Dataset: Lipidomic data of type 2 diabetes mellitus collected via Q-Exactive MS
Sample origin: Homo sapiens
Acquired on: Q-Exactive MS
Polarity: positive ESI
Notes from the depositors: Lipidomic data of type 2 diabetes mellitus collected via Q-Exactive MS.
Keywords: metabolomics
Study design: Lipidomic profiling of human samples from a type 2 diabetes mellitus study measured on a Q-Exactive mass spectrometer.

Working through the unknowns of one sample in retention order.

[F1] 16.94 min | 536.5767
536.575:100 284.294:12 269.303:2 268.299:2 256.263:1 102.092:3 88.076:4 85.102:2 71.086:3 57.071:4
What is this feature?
By mass alone: 102.092 C5H12NO+, 88.076 C4H10NO+, 85.102 C6H13+, 71.086 C5H11+.

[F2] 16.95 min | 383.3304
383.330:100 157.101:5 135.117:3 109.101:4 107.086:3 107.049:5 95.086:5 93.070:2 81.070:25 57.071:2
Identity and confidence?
[M+H]+ of C27H42O; a weak lead is 3,5-cholestadien-7-one, CC(C)CCCC(C)C1CCC2C3C(=O)C=C4C=CCCC4(C)C3CCC12C or something close to it. Class: Steroids and steroid derivatives. Estimated probability 0.51.
Fragment ions: m/z 383.330 C27H43O+ precursor | m/z 157.101 C12H13+ | m/z 135.117 C10H15+ | m/z 109.101 C8H13+ | m/z 107.086 C8H11+ | m/z 107.049 C7H7O+ | m/z 95.086 C7H11+ | m/z 93.070 C7H9+ | m/z 81.070 C6H9+ | m/z 57.071 C4H9+
Possible structures for C27H42O [M+H]+ (probability): 3,5-cholestadien-7-one, CC(C)CCCC(C)C1CCC2C3C(=O)C=C4C=CCCC4(C)C3CCC12C 41% | CC(C)CCCC(C)C1CCC2C3=CC=C4CC(=O)CCC4(C)C3CCC21C 20% | CC(C)CCCC(C)C1CCC2C3=CC(=O)C4CC=CCC4(C)C3CCC21C 6% | not listed 33%

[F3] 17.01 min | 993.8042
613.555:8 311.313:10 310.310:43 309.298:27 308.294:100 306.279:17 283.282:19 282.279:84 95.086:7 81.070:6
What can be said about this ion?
By mass alone: 95.086 C7H11+, 81.070 C6H9+.

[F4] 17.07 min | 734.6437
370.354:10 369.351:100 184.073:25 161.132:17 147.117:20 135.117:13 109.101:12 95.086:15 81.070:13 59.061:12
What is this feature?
Ion C49H84NO3+, likely [M+NH4]+ of C49H80O3; structure open.

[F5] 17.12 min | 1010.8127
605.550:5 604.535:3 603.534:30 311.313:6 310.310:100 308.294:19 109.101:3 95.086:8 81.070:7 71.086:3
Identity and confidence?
Tentative composition C59H113NO9P+.

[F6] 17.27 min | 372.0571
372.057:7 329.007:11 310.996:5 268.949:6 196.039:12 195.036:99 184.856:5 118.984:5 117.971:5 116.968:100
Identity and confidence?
Ranked ion formulas (unconfirmed): C16H16FKN3O2S+ (score 0.59, explains 66%). If right, neutral C16H16FN3O2S, [M+K]+.

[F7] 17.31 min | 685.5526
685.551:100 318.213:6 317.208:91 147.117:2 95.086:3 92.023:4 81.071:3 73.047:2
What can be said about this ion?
Tentative composition C45H74NaO3+.

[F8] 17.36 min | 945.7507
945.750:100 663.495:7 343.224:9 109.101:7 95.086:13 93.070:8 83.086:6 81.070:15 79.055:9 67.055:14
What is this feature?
By mass alone: 109.101 C8H13+, 95.086 C7H11+, 93.070 C7H9+, 83.086 C6H11+, 81.070 C6H9+, 79.055 C6H7+.

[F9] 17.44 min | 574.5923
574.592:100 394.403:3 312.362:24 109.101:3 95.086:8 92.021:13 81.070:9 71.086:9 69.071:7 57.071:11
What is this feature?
By mass alone: 109.101 C8H13+, 95.086 C7H11+, 81.070 C6H9+, 71.086 C5H11+, 69.071 C5H9+.

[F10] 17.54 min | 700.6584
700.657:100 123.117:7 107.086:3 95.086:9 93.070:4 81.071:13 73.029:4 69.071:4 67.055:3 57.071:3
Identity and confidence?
A weak lead: Cer 44:1;O2, C44H87NO3, [M+Na]+. This ion alone may not settle the call. Estimated probability 0.56.
Fragment ions: m/z 700.657 C44H87NNaO3+ precursor | m/z 123.117 C9H15+ | m/z 107.086 C8H11+ | m/z 95.086 C7H11+ | m/z 93.070 C7H9+ | m/z 81.071 C6H9+ | m/z 73.029 C3H5O2+ | m/z 69.071 C5H9+ | m/z 67.055 C5H7+ | m/z 57.071 C4H9+

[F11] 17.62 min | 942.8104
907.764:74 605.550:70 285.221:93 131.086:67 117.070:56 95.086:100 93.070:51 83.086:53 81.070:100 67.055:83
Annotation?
By mass alone: 131.086 C10H11+, 117.070 C9H9+, 95.086 C7H11+, 93.070 C7H9+, 83.086 C6H11+, 81.070 C6H9+, 67.055 C5H7+.

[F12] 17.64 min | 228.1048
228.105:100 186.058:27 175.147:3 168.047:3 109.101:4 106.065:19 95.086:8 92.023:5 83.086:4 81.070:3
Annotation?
Tentative composition C11H18NO2S+. The call may need more than this one scan. Estimated probability 0.75.
Fragment ions: m/z 228.105 C11H18NO2S+ precursor | m/z 186.058 C8H12NO2S+ (C3H6 lost) | m/z 109.101 C8H13+ | m/z 106.065 C7H8N+ | m/z 95.086 C7H11+ | m/z 83.086 C6H11+ | m/z 81.070 C6H9+

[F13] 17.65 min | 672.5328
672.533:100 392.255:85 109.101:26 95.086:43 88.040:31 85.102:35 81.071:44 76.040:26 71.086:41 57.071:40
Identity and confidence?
By mass alone: 109.101 C8H13+, 95.086 C7H11+, 88.040 C3H6NO2+, 85.102 C6H13+, 81.071 C6H9+, 76.040 C2H6NO2+, 71.086 C5H11+.

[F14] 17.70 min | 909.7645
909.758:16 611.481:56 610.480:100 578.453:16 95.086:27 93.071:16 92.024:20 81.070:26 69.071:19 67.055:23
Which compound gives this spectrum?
Composition C57H101N2O6+; not identified further. This ion alone may not settle the call. Estimated probability 0.94.
Fragment ions: m/z 909.758 C57H101N2O6+ precursor | m/z 611.481 C38H63N2O4+ | m/z 95.086 C7H11+ | m/z 93.071 C7H9+ | m/z 81.070 C6H9+ | m/z 69.071 C5H9+ | m/z 67.055 C5H7+

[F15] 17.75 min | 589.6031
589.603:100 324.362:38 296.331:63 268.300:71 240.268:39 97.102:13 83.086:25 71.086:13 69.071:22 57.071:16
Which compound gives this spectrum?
By mass alone: 97.102 C7H13+, 83.086 C6H11+, 71.086 C5H11+.

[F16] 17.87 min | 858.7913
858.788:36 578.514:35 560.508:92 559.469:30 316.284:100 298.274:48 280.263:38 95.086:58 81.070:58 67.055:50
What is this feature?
By mass alone: 95.086 C7H11+, 81.070 C6H9+.

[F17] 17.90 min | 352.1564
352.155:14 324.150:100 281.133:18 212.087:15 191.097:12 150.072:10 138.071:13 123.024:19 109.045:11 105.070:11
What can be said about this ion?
By mass alone: 105.070 C8H9+.

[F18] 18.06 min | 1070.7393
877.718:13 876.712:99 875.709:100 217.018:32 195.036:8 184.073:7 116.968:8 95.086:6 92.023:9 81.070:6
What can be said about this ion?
By mass alone: 95.086 C7H11+, 81.070 C6H9+.

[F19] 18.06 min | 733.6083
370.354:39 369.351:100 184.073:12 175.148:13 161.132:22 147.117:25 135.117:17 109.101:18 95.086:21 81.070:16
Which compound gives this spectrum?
By mass alone: 135.117 C10H15+, 109.101 C8H13+, 95.086 C7H11+, 81.070 C6H9+.

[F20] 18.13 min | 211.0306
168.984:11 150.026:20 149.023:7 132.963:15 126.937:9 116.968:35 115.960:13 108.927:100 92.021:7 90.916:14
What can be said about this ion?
Reads as inorganic or metal-containing ion. Estimated probability 0.80.

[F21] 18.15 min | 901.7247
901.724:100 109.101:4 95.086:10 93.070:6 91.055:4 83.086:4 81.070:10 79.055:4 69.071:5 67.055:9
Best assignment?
Tentative composition C57H98NaO6+.
Fragment ions: m/z 901.724 C57H98NaO6+ precursor | m/z 109.101 C8H13+ | m/z 95.086 C7H11+ | m/z 93.070 C7H9+ | m/z 91.055 C7H7+ | m/z 83.086 C6H11+ | m/z 81.070 C6H9+ | m/z 79.055 C6H7+ | m/z 69.071 C5H9+ | m/z 67.055 C5H7+

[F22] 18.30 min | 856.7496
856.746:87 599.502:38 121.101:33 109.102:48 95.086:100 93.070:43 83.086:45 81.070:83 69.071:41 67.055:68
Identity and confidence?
By mass alone: 121.101 C9H13+, 109.102 C8H13+, 95.086 C7H11+, 93.070 C7H9+, 83.086 C6H11+, 81.070 C6H9+, 69.071 C5H9+, 67.055 C5H7+.

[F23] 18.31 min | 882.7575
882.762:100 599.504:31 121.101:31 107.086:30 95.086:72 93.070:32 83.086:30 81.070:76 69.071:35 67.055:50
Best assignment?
Ion C56H100NO6+, likely [M+NH4]+ of C56H96O6; structure open. Estimated probability 0.83.
Fragment ions: m/z 882.762 C56H100NO6+ precursor | m/z 599.504 C39H67O4+ | m/z 121.101 C9H13+ | m/z 107.086 C8H11+ | m/z 95.086 C7H11+ | m/z 93.070 C7H9+ | m/z 83.086 C6H11+ | m/z 81.070 C6H9+ | m/z 69.071 C5H9+ | m/z 67.055 C5H7+

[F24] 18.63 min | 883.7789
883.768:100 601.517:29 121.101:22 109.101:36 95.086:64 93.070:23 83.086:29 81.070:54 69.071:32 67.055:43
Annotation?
By mass alone: 121.101 C9H13+, 109.101 C8H13+, 95.086 C7H11+, 93.070 C7H9+, 83.086 C6H11+, 81.070 C6H9+, 69.071 C5H9+, 67.055 C5H7+.

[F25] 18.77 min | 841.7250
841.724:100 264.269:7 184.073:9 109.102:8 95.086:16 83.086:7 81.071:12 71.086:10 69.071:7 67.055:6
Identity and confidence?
By mass alone: 109.102 C8H13+, 95.086 C7H11+, 83.086 C6H11+, 81.071 C6H9+, 71.086 C5H11+, 69.071 C5H9+, 67.055 C5H7+.

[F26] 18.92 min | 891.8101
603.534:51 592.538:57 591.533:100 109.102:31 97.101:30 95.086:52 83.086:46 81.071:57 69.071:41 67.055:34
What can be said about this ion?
By mass alone: 109.102 C8H13+, 97.101 C7H13+, 95.086 C7H11+, 83.086 C6H11+, 81.071 C6H9+, 69.071 C5H9+, 67.055 C5H7+.

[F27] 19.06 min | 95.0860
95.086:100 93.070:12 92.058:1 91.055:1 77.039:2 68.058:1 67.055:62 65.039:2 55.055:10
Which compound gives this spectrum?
Losses from the precursor: C2H4 to 67.055. By mass alone: 93.070 C7H9+, 67.055 C5H7+.

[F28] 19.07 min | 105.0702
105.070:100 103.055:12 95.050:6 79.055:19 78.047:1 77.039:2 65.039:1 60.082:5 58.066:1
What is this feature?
Composition C8H9+; not identified further.

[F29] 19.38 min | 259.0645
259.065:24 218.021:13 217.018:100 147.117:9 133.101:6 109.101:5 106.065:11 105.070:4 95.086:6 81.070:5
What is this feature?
Losses from the precursor: C3H6 to 217.018. By mass alone: 133.101 C10H13+, 109.101 C8H13+, 106.065 C7H8N+, 95.086 C7H11+.

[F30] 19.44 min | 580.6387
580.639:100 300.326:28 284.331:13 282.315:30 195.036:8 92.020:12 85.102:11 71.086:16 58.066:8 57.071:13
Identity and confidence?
Tentative composition C39H82NO+. Estimated probability 0.66.
Fragment ions: m/z 580.639 C39H82NO+ precursor | m/z 284.331 C19H42N+ | m/z 282.315 C19H40N+ | m/z 85.102 C6H13+ | m/z 71.086 C5H11+ | m/z 58.066 C3H8N+ | m/z 57.071 C4H9+
